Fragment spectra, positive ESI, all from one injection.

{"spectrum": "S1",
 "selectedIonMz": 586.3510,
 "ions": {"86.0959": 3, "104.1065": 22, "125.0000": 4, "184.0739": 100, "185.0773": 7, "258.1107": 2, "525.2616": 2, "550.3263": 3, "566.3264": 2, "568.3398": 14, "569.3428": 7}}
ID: Ion C30H53NO8P+, likely [M+H]+ of C30H52NO8P; structure open. Confidence 0.89. RT 5.7 min.
Assigned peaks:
104.1065 C5H14NO+
125.0000 C2H6O4P+
184.0739 C5H15NO4P+
568.3398 C30H51NO7P+ (H2O lost)

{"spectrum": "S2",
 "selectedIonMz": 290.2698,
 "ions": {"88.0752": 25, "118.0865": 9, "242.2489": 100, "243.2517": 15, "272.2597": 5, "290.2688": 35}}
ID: Ion formula probably C16H36NO3+. Confidence 0.50. RT 5.4 min.
Assigned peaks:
88.0752 C4H10NO+
118.0865 C5H12NO2+
242.2489 C15H32NO+ (CH4O2 lost)
290.2688 precursor
Possible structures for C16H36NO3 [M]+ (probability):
dodecyl-hydroxy-bis(2-hydroxyethyl)azanium, CCCCCCCCCCCC[N+](O)(CCO)CCO 0.43
something else 0.57

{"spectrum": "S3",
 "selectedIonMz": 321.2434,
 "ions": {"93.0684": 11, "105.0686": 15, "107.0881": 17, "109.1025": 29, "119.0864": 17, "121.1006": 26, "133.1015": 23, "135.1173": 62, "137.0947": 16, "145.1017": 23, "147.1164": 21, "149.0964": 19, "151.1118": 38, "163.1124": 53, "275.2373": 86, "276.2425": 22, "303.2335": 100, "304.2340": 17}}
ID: Composition C20H33O3+; not identified further. Confidence 1.00. RT 5.9 min.
Assigned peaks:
119.0864 C9H11+
121.1006 C9H13+
133.1015 C10H13+
135.1173 C10H15+
145.1017 C11H13+
147.1164 C11H15+
149.0964 C10H13O+
151.1118 C10H15O+
163.1124 C11H15O+
275.2373 C19H31O+ (CH2O2 lost)

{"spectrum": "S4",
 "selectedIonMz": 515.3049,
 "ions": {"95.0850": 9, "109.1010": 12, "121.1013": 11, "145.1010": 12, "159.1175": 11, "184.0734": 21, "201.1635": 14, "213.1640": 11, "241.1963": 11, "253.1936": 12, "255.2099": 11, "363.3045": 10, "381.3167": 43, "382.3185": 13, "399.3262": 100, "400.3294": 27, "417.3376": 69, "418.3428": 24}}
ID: Ion C27H47O7S+, likely [M+H]+ of C27H46O7S; structure open. Confidence 0.81. RT 5.7 min.
Assigned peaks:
95.0850 C7H11+
109.1010 C8H13+
121.1013 C9H13+
145.1010 C11H13+
159.1175 C12H15+
184.0734 C9H12O4+•
201.1635 C15H21+
213.1640 C16H21+
253.1936 C19H25+
255.2099 C19H27+
381.3167 C24H45OS+
417.3376 C27H45O3+ (H2O4S lost)

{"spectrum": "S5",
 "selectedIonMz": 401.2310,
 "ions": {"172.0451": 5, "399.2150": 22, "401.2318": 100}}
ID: Composition C22H34NaO5+; not identified further. A better scan would help confirm this. RT 5.5 min.

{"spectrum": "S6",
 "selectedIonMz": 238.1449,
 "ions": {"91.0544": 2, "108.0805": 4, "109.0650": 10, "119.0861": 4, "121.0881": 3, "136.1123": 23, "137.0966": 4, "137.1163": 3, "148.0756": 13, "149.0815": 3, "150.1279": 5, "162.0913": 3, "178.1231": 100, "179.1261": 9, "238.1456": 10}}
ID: Ion C13H20NO3+, likely [M+H]+ of C13H19NO3; structure open. Confidence 0.86. RT 5.5 min.
Assigned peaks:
108.0805 C7H10N+
109.0650 C7H9O+
119.0861 C9H11+
136.1123 C9H14N+
137.0966 C9H13O+
148.0756 C9H10NO+ (C4H10O2 lost)
150.1279 C10H16N+ (C3H4O3 lost)
178.1231 C11H16NO+ (C2H4O2 lost)
238.1456 precursor

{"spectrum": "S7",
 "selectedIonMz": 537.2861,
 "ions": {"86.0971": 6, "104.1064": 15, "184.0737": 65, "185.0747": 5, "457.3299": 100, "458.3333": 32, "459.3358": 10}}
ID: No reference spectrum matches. No confident formula. Mass differences fit SO3 to 457.3299. Small ions: 104.1064 C5H14NO+, 86.0971 C5H12N+. Often a marker: 104.1064 (choline); isomers are possible. RT 5.8 min.

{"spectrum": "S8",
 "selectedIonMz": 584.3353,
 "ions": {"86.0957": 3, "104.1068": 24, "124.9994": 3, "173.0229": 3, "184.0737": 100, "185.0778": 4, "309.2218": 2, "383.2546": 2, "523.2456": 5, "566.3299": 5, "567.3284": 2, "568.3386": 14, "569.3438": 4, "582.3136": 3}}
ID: Ion C30H51NO8P+, likely [M+H]+ of C30H50NO8P; structure open. Confidence 0.91. RT 5.7 min.
Assigned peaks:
104.1068 C5H14NO+
184.0737 C5H15NO4P+

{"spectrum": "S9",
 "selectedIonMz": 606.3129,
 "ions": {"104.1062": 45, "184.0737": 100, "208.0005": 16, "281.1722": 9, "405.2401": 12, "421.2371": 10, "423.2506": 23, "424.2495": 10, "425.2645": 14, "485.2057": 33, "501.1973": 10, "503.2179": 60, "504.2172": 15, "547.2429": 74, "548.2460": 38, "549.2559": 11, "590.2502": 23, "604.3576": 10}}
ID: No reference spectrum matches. No confident formula. Small ions: 104.1062 C5H14NO+. Often a marker: 104.1062 (choline); isomers are possible. RT 5.7 min.

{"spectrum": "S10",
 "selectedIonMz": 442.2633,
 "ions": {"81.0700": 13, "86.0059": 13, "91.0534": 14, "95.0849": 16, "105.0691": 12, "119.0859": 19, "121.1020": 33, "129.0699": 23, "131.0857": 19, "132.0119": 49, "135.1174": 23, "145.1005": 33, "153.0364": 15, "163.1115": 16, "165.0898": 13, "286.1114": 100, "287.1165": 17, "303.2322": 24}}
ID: Ion formula probably C23H40NO5S+. Confidence 0.54. RT 5.3 min.
Assigned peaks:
81.0700 C6H9+
86.0059 C3H4NS+
91.0534 C7H7+
95.0849 C7H11+
105.0691 C8H9+
119.0859 C9H11+
121.1020 C9H13+
129.0699 C10H9+
131.0857 C10H11+
132.0119 C4H6NO2S+
135.1174 C10H15+
145.1005 C11H13+
153.0364 C8H9OS+
163.1115 C11H15O+
286.1114 C13H20NO4S+
303.2322 C20H31O2+

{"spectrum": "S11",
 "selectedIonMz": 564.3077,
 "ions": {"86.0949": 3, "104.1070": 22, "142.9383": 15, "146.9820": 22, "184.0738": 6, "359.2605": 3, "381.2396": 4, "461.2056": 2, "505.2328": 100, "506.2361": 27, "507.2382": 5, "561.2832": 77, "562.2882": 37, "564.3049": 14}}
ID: Likely the lipid LPC 20:5 (C28H48NO7P, [M+Na]+). RT 6.1 min.

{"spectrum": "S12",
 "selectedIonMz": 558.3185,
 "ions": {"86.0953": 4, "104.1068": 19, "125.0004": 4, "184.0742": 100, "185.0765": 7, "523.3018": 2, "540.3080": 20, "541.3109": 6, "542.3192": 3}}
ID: Composition C28H49NO8P+; not identified further. A better scan would help confirm this. RT 5.4 min.

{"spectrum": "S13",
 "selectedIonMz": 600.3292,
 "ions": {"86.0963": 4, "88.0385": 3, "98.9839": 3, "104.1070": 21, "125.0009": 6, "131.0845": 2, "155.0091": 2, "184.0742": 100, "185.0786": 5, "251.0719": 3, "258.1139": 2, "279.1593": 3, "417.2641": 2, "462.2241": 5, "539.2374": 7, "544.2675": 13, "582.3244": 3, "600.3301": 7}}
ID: Likely the lipid PC 22:5;O (C30H50NO9P, [M+H]+). Confidence 0.78. RT 5.4 min.
Assigned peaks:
86.0963 C5H12N+
104.1070 C5H14NO+
184.0742 C5H15NO4P+
462.2241 C21H37NO8P+
544.2675 C26H43NO9P+ (C4H8 lost)
600.3301 precursor

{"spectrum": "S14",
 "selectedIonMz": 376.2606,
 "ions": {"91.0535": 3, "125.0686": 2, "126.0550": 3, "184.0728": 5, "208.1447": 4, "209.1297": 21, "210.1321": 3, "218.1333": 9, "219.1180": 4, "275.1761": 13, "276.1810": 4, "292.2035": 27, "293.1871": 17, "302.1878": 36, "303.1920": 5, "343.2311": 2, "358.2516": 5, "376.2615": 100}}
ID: Likely CC(C)(C)C(=O)Nc1cc(NC(=O)C(C)(C)C)cc(NC(=O)C(C)(C)C)c1 (C21H33N3O3, [M+H]+). A better scan would help confirm this. Confidence 0.72. RT 6.0 min.
Assigned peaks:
91.0535 C7H7+
126.0550 C6H8NO2+
208.1447 C11H18N3O+
275.1761 C16H23N2O2+
292.2035 C18H28O3+•
293.1871 C16H25N2O3+ (C5H9N lost)
302.1878 C19H26O3+•
376.2615 precursor
Possible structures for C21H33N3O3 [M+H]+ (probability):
CC(C)(C)C(=O)Nc1cc(NC(=O)C(C)(C)C)cc(NC(=O)C(C)(C)C)c1 0.72
something else 0.28

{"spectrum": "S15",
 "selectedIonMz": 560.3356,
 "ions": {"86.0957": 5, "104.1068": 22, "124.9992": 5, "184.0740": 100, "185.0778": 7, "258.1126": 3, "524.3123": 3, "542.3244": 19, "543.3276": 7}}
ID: Ion C28H51NO8P+, likely [M+H]+ of C28H50NO8P; structure open. Class: Glycerophospholipids. Confidence 0.99. RT 5.6 min.
Assigned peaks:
86.0957 C5H12N+
104.1068 C5H14NO+
124.9992 C2H6O4P+
184.0740 C5H15NO4P+
542.3244 C28H49NO7P+ (H2O lost)

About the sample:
Source: Kyphosus vaigiensis
Acquired on: maXis
Study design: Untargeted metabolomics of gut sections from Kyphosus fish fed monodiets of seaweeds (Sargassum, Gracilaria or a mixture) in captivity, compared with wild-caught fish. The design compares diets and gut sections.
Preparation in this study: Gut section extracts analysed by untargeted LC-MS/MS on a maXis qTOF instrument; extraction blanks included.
Setting: farmed
Material: pyloric caeca
Treatment: Sargassum diet
Title: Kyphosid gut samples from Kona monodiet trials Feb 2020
Keywords: fish, seaweed, digestion, metabolomics
Repository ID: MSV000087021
